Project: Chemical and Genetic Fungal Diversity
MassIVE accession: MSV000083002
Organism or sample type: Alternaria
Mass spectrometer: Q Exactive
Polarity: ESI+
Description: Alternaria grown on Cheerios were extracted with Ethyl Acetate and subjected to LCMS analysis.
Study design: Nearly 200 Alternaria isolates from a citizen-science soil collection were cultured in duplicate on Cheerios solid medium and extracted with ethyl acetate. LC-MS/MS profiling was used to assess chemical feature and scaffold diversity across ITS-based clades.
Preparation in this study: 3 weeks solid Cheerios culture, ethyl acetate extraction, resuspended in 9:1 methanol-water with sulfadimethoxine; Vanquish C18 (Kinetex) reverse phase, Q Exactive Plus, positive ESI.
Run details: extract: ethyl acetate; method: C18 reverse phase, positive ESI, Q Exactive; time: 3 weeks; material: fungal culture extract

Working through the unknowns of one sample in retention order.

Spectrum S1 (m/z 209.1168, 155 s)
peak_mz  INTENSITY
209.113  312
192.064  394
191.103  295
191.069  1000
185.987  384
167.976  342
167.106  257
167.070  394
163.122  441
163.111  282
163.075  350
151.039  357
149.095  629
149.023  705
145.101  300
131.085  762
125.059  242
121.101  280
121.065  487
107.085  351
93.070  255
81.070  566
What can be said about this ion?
The ion is C12H17O3+. Confidence 0.99.
Chance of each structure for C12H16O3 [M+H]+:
2-[4-oxo-5-[(Z)-pent-2-enyl]cyclopent-2-en-1-yl]acetic acid, CCC=CCC1C(=O)C=CC1CC(=O)O (0.10)
something else (0.90)
Peaks:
m/z 81.070 C6H9+ loss of C6H8O3
m/z 93.070 C7H9+ loss of C5H8O3
m/z 107.085 C8H11+ loss of C4H6O3
m/z 121.065 C8H9O+ loss of C4H8O2
m/z 125.059 C7H9O2+ loss of C5H8O
m/z 131.085 C10H11+ loss of C2H6O3
m/z 145.101 C11H13+ loss of CH2O2 + H2O
m/z 149.095 C10H13O+ loss of C2H4O2
m/z 151.039 C8H7O3+ loss of C4H10
m/z 163.075 C10H11O2+ loss of C2H6O
m/z 163.111 C11H15O+ loss of CH2O2
m/z 167.070 C9H11O3+ loss of C3H6
m/z 167.106 C10H15O2+ loss of C2H2O

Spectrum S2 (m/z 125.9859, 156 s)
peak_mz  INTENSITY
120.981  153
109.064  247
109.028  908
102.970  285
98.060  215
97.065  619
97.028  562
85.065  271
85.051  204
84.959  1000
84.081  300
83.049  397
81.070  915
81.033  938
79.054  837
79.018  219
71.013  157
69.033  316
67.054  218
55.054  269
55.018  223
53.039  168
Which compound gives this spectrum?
Fragments with one fitting formula: 79.018 C5H3O+.

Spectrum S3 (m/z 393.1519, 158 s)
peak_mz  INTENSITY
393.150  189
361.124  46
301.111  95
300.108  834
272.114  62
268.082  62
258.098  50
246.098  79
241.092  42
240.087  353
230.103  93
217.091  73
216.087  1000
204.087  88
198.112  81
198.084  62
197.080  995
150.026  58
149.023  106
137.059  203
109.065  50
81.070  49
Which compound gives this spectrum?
Ion formula probably C20H25O8+. A better scan would help confirm this. Much of the strong signal is not assigned to this ion.

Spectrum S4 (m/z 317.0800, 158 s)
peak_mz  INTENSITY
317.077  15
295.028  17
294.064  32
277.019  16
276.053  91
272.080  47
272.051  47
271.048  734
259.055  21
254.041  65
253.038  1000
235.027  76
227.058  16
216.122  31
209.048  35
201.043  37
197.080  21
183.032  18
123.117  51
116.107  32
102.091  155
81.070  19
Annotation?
Fragments with one fitting formula: 123.117 C9H15+, 102.091 C5H12NO+.

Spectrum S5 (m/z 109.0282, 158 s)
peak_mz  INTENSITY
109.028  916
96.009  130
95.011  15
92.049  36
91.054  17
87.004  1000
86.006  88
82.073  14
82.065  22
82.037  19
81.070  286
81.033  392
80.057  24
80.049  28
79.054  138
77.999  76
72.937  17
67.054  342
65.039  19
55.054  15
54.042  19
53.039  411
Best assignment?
The ion is C6H5O2+.

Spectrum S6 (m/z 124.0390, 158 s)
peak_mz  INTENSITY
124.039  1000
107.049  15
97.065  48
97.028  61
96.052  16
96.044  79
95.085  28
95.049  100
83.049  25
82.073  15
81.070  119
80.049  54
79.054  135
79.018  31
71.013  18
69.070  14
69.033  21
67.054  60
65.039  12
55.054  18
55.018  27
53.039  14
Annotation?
The ion is C6H6NO2+. A better scan would help confirm this.

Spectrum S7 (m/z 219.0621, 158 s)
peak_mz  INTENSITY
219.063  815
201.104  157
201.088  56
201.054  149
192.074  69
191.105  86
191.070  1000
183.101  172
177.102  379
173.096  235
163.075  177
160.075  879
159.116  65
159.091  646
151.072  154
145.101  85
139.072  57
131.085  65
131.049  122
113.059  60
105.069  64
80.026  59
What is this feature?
Ion formula probably C10H12NaO4+.

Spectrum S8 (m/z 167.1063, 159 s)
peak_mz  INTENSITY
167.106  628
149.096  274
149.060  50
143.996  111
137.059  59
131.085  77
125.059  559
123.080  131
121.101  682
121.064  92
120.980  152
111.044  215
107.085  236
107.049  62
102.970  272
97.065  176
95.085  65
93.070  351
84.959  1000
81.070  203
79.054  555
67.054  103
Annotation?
Ion C10H15O2+, likely [M+H]+ of C10H14O2; structure open. Confidence 0.75.
Chance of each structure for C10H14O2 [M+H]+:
Perillic acid, C=C(C)C1CC=C(C(=O)O)CC1 (0.20)
myrtenic acid, CC1(C)C2CC=C(C(=O)O)C1C2 (0.06)
something else (0.74)
Peaks:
m/z 67.054 C5H7+ loss of C5H8O2
m/z 79.054 C6H7+ loss of C4H8O2
m/z 81.070 C6H9+ loss of C4H6O2
m/z 93.070 C7H9+ loss of C3H6O2
m/z 95.085 C7H11+ loss of C3H4O2
m/z 97.065 C6H9O+ loss of C4H6O
m/z 107.049 C7H7O+ loss of C3H8O
m/z 107.085 C8H11+ loss of C2H4O2
m/z 111.044 C6H7O2+ loss of C4H8
m/z 121.064 C8H9O+ loss of C2H6O
m/z 123.080 C8H11O+ loss of C2H4O
m/z 125.059 C7H9O2+ loss of C3H6
m/z 131.085 C10H11+ loss of 2 H2O
m/z 137.059 C8H9O2+ loss of C2H6
m/z 149.096 C10H13O+ loss of H2O
m/z 167.106 C10H15O2+ (precursor)

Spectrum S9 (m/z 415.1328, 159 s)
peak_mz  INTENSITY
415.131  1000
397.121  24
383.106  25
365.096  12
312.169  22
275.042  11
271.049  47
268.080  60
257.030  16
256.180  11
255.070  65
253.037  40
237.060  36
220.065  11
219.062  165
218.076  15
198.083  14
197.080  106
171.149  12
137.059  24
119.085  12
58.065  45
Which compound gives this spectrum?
Ion formula probably C16H20N6NaO6+. This ion alone may not settle the call. Confidence 0.86.
Peaks:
m/z 58.065 C3H8N+
m/z 119.085 C9H11+
m/z 137.059 C8H9O2+
m/z 197.080 C10H13O4+
m/z 237.060 C7H10N4NaO4+ loss of C9H10N2O2
m/z 383.106 C15H16N6NaO5+ loss of CH4O
m/z 397.121 C16H18N6NaO5+ loss of H2O
m/z 415.131 C16H20N6NaO6+ (precursor)

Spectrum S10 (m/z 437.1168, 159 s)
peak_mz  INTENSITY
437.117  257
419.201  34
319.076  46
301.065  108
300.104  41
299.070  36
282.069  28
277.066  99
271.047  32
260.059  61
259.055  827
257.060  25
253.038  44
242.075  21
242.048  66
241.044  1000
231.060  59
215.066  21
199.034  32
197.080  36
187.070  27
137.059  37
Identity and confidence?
Unknown.

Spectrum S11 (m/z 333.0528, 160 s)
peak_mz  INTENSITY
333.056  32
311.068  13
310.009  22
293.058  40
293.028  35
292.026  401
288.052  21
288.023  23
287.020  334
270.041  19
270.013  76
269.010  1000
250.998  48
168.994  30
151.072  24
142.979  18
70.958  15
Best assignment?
Ion formula probably C15H13N2O5S+. This ion alone may not settle the call. Much of the strong signal is not assigned to this ion.

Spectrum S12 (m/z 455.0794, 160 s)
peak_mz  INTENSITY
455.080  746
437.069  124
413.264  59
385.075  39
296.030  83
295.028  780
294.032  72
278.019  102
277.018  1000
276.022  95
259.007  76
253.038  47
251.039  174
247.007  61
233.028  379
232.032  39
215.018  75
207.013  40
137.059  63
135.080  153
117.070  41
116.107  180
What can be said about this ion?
Precursor loses H2O to 437.069. Fragments with one fitting formula: 137.059 C8H9O2+, 135.080 C9H11O+, 116.107 C6H14NO+. Ranked ion formulas (unconfirmed): C13H20N4O12P+ 0.47.

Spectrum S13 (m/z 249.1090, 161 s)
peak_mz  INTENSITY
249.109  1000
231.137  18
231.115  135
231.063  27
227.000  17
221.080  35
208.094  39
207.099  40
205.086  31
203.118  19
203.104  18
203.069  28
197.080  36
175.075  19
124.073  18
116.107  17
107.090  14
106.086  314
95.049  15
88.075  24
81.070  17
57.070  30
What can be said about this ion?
The ion is C12H18NaO4+. This ion alone may not settle the call.

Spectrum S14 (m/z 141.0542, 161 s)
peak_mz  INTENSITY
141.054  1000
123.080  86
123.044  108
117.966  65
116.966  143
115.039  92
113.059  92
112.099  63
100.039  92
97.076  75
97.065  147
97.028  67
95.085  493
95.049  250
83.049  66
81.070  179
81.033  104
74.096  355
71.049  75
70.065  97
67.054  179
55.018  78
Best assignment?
Precursor loses H2O to 123.044, CO2 to 97.065, CH2O2 to 95.049, C2H2O3 to 67.054. Fragments with one fitting formula: 123.044 C7H7O2+, 115.039 C5H7O3+, 113.059 C6H9O2+, 100.039 C4H6NO2+, 97.065 C6H9O+, 97.028 C5H5O2+, 95.049 C6H7O+, 83.049 C5H7O+, 81.070 C6H9+, 81.033 C5H5O+, 74.096 C4H12N+, 71.049 C4H7O+, 67.054 C5H7+, 55.018 C3H3O+.

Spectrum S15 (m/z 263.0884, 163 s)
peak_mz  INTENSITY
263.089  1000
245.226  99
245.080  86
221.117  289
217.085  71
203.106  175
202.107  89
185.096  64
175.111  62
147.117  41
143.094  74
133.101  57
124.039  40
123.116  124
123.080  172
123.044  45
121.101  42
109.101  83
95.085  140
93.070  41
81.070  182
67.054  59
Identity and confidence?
Ion C12H16NaO5+, likely [M+Na]+ of C12H16O5; structure open. A better scan would help confirm this. Confidence 0.82.
Peaks:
m/z 67.054 C5H7+ loss of C7H9NaO5
m/z 81.070 C6H9+ loss of C6H7NaO5
m/z 93.070 C7H9+ loss of C5H7NaO5
m/z 95.085 C7H11+ loss of C5H5NaO5
m/z 109.101 C8H13+ loss of C4H3NaO5
m/z 123.044 C7H7O2+ loss of C5H9NaO3
m/z 123.080 C8H11O+ loss of C4H5NaO4
m/z 123.116 C9H15+ loss of C3HNaO5
m/z 133.101 C10H13+ loss of C2H3NaO5
m/z 263.089 C12H16NaO5+ (precursor)

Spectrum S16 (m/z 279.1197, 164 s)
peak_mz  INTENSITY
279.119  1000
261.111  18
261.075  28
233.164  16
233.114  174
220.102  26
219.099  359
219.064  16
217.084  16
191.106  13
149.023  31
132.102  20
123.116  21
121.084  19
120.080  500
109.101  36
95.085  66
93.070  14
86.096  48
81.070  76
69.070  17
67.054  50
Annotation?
Precursor loses CH2O2 to 233.114, C2H4O2 to 219.099. Fragments with one fitting formula: 120.080 C8H10N+, 109.101 C8H13+, 95.085 C7H11+, 86.096 C5H12N+, 81.070 C6H9+, 67.054 C5H7+. Commonly read as 120.080 (phenylalanine immonium), though other structures fit.

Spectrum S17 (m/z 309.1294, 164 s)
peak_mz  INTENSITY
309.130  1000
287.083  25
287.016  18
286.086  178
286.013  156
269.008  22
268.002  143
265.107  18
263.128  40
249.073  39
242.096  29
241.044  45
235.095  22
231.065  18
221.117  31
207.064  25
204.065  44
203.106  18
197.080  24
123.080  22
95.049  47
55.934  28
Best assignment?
Ion formula probably C14H22NaO6+. The call may need more than this one scan.

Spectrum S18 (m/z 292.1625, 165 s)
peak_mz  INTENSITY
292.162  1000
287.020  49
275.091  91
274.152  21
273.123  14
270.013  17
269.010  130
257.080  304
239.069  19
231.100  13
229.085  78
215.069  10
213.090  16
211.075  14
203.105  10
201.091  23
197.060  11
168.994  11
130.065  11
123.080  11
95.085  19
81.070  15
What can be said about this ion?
Ion formula probably C13H23N3NaO3+. This ion alone may not settle the call.

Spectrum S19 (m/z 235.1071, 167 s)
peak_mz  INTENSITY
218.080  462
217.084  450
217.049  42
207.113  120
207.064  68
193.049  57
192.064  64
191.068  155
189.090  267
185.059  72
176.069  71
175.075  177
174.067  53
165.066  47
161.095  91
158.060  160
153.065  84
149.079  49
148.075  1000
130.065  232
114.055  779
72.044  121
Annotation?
Tentatively N-[3-(2-formamidophenyl)-3-oxopropyl]acetamide, CC(=O)NCCC(=O)c1ccccc1NC=O or a related isomer (C12H14N2O3, [M+H]+). Confidence 0.51.
Chance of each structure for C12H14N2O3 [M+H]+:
N-[3-(2-formamidophenyl)-3-oxopropyl]acetamide, CC(=O)NCCC(=O)c1ccccc1NC=O (0.38)
something else (0.62)
Peaks:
m/z 72.044 C3H6NO+ loss of C9H9NO2
m/z 114.055 C5H8NO2+ loss of C7H7NO
m/z 130.065 C9H8N+ loss of C3H7NO3
m/z 148.075 C9H10NO+ loss of C3H5NO2
m/z 153.065 C7H9N2O2+ loss of C5H6O
m/z 158.060 C10H8NO+ loss of C2H7NO2
m/z 161.095 C11H13O+ loss of CH2N2O2
m/z 165.066 C8H9N2O2+ loss of C4H6O
m/z 175.075 C11H11O2+ loss of CH4N2O
m/z 176.069 C10H10NO2+ loss of C2H5NO
m/z 207.113 C11H15N2O2+ loss of CO
m/z 218.080 C12H12NO3+ loss of NH3

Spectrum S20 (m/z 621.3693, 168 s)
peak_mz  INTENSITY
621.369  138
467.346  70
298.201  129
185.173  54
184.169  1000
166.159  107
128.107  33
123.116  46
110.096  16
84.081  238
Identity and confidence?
Fragments with one fitting formula: 166.159 C11H20N+, 84.081 C5H10N+. Commonly read as 84.081 (lysine or pipecolate immonium), though other structures fit.

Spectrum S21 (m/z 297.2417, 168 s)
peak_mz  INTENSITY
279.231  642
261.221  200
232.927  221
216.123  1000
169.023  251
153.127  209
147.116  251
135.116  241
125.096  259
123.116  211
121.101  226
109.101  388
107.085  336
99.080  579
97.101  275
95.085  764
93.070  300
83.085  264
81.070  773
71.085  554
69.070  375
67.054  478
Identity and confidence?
The ion is C18H33O3+. Confidence 1.00.
Peaks:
m/z 67.054 C5H7+
m/z 69.070 C5H9+
m/z 71.085 C5H11+
m/z 81.070 C6H9+
m/z 83.085 C6H11+
m/z 93.070 C7H9+
m/z 95.085 C7H11+
m/z 97.101 C7H13+
m/z 99.080 C6H11O+ loss of C12H22O2
m/z 107.085 C8H11+ loss of C10H22O3
m/z 109.101 C8H13+ loss of C10H20O3
m/z 123.116 C9H15+ loss of C9H18O3
m/z 125.096 C8H13O+ loss of C10H20O2
m/z 135.116 C10H15+ loss of C8H18O3
m/z 147.116 C11H15+ loss of C7H18O3
m/z 153.127 C10H17O+ loss of C8H16O2
m/z 261.221 C18H29O+ loss of 2 H2O
m/z 279.231 C18H31O2+ loss of H2O

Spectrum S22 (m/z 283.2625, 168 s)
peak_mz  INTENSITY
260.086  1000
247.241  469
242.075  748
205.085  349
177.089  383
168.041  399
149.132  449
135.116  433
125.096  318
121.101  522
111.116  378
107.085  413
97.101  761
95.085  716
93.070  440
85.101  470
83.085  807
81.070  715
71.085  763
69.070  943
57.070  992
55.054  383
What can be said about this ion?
Precursor loses 2 H2O to 247.241. Fragments with one fitting formula: 125.096 C8H13O+, 111.116 C8H15+, 97.101 C7H13+, 95.085 C7H11+, 85.101 C6H13+, 83.085 C6H11+, 81.070 C6H9+, 71.085 C5H11+, 69.070 C5H9+, 57.070 C4H9+, 55.054 C4H7+.
